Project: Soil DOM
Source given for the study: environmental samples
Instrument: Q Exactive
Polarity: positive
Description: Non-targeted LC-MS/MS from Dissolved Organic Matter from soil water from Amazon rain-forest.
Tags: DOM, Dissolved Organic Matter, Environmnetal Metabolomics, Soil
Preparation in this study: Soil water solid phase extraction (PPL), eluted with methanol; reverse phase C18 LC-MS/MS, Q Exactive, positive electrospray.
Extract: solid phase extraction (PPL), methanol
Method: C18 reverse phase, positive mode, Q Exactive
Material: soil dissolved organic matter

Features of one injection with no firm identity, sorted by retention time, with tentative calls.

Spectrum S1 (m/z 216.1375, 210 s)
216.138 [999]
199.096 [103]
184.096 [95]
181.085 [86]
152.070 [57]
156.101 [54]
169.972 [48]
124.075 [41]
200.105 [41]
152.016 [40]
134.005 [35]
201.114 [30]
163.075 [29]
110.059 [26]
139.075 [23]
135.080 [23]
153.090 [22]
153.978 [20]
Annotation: Small ions: 135.080 C9H11O+, 124.075 C7H10NO+, 110.059 C6H8NO+.

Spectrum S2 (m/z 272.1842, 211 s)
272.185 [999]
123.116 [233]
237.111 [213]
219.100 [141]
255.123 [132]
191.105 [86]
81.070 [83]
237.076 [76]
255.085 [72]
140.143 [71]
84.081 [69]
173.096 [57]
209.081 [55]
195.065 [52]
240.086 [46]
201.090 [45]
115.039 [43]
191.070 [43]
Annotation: C14H26NO4+; most likely C14H25NO4 as [M+H]+. No structure assigned.

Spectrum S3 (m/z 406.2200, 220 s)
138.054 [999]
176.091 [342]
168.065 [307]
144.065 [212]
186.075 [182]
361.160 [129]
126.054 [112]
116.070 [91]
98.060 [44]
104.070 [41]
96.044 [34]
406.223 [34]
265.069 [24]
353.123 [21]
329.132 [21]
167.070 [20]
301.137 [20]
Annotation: Tentative formulas, best first: C22H32NO6+ 0.52. Under C22H32NO6+: assigned ions: 186.075 C8H12NO4+, 176.091 C7H14NO4+, 168.065 C8H10NO3+.
